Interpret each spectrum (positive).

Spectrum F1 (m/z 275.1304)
275.1290 : 100 [precursor]
219.0651 : 66 [C12H11O4+ (loss of C4H8)]
233.0807 : 55 [C13H13O4+ (loss of C3H6)]
165.0556 : 35 [C9H9O3+ (loss of C7H10O)]
151.0768 : 18 [C9H11O2+ (loss of C7H8O2)]
123.0804 : 15 [C8H11O+ (loss of C8H8O3)]
91.0532 : 7 [C7H7+ (loss of C9H12O4)]
108.0579 : 6
95.0119 : 6 [C5H3O2+ (loss of C11H16O2)]
220.0709 : 6
183.0845 : 6
219.0302 : 5
93.0680 : 5 [C7H9+ (loss of C9H10O4)]
150.0306 : 5
148.0509 : 5
137.0966 : 4 [C9H13O+ (loss of C7H6O3)]
230.0567 : 4
122.0709 : 4
Annotation?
Tentative composition C16H19O4+. Confidence 0.62. It comes off at 3.8 min.
Structure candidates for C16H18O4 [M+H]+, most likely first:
Rutacultin, C=CC(C)(C)c1cc2cc(OC)c(OC)cc2oc1=O, p=9%
C=CC(C)(C)c1cc2ccc(OC)c(OC)c2oc1=O, p=4%
not listed, p=87%

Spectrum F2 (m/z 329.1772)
229.0860 : 100 [C14H13O3+ (loss of C6H12O)]
177.0535 : 85 [C10H9O3+ (loss of C10H16O)]
142.0765 : 36
135.0431 : 30 [C8H7O2+ (loss of C12H18O2)]
245.1167 : 26 [C15H17O3+ (loss of C5H8O)]
245.0824 : 19 [C14H13O4+ (loss of C6H12)]
157.1015 : 18 [C12H13+ (loss of C8H12O4)]
201.0883 : 13
219.0668 : 10 [C12H11O4+ (loss of C8H14)]
178.0568 : 9
329.1746 : 9 [precursor]
153.1273 : 9 [C10H17O+ (loss of C10H8O3)]
143.0817 : 9
141.0682 : 9 [C11H9+ (loss of C9H16O4)]
145.0683 : 8
173.0954 : 8 [C12H13O+ (loss of C8H12O3)]
189.0528 : 7 [C11H9O3+ (loss of C9H16O)]
205.0489 : 7 [C11H9O4+ (loss of C9H16)]
Identity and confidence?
C20H25O4+; most likely C20H24O4 as [M+H]+. No structure assigned. Likely class: Coumarins and derivatives. Confidence 0.90. It comes off at 3.9 min.
Structure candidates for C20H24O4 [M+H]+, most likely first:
Cc1cccc2oc(=O)c3c(c12)OC(C)C3(C)CC(=O)CC(C)C (in silico), p=16%
C=CC(C)(CC(=O)CC(C)C)c1c(O)c2c(C)cccc2oc1=O (in silico), p=3%
Cc1cccc2oc3c(c(=O)c12)C(C)C(C)(CC(=O)CC(C)C)O3 (in silico), p=3%
not listed, p=78%

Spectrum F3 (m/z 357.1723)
229.0868 : 100 [C14H13O3+ (loss of C7H12O2)]
259.0991 : 50 [C15H15O4+ (loss of C6H10O)]
142.0769 : 47
135.0448 : 28 [C8H7O2+]
189.0549 : 26 [C11H9O3+ (loss of C10H16O2)]
357.1682 : 24 [precursor]
203.0674 : 24
157.1009 : 21 [C12H13+]
297.1495 : 14 [C19H21O3+ (loss of C2H4O2)]
215.0693 : 13 [C13H11O3+ (loss of C8H14O2)]
129.0687 : 12 [C10H9+]
227.0689 : 11 [C14H11O3+ (loss of C7H14O2)]
325.1466 : 11 [C20H21O4+ (loss of CH4O)]
107.0844 : 10 [C8H11+]
143.0838 : 10 [C11H11+]
243.1019 : 9 [C15H15O3+ (loss of C6H10O2)]
172.0887 : 9
190.0609 : 9
Which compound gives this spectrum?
Tentative composition C21H25O5+. Confidence 0.57. It comes off at 4.0 min.

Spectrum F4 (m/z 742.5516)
544.4728 : 100 [C35H62NO3+ (loss of C6H14O7)]
252.2337 : 91 [C16H30NO+]
562.4791 : 34 [C35H64NO4+ (loss of C6H12O6)]
292.2664 : 30 [C19H34NO+]
275.2343 : 26 [C19H31O+]
545.4761 : 25
526.4649 : 21
274.2529 : 17 [C19H32N+]
131.0851 : 14 [C10H11+]
121.0993 : 13
95.0852 : 12 [C7H11+]
97.1021 : 12 [C7H13+]
514.4667 : 11 [C34H60NO2+]
109.0986 : 10
706.5246 : 10 [C41H72NO8+ (loss of 2 H2O)]
257.2281 : 10 [C19H29+]
563.4832 : 10
253.2335 : 9
What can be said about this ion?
Tentatively the lipid HexCer 35:3;O4 (C41H75NO10, [M+H]+). Confidence 0.58. It comes off at 4.8 min.

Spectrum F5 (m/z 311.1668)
229.0842 : 100 [C14H13O3+ (loss of C6H10)]
142.0768 : 90
189.0503 : 18
243.1037 : 16 [C15H15O3+ (loss of C5H8)]
141.0694 : 14 [C11H9+ (loss of C9H14O3)]
143.0824 : 13
255.0998 : 13 [C16H15O3+ (loss of C4H8)]
135.0487 : 12
173.0623 : 12
145.0647 : 12 [C10H9O+ (loss of C10H14O2)]
157.0994 : 12 [C12H13+ (loss of C8H10O3)]
201.0906 : 11 [C13H13O2+ (loss of C7H10O)]
158.0721 : 8
183.0870 : 8
149.1234 : 7
153.0596 : 7
185.0966 : 7 [C13H13O+ (loss of C7H10O2)]
230.0812 : 7
What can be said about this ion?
Tentatively C=CC1(C)CC(C=C(C)C)Oc2c1c(=O)oc1cccc(C)c21 or a related isomer (C20H22O3, [M+H]+). Confidence 0.55. It comes off at 4.8 min.
Structure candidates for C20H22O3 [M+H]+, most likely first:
C=CC1(C)CC(C=C(C)C)Oc2c1c(=O)oc1cccc(C)c21, p=27%
not listed, p=73%

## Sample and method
Acquired on: Maxis II HD Bruker q-TOF
Run type: standard
Material: (E)-3-(3-hydroxy-4-methoxyphenyl)prop-2-enoic acid
Study: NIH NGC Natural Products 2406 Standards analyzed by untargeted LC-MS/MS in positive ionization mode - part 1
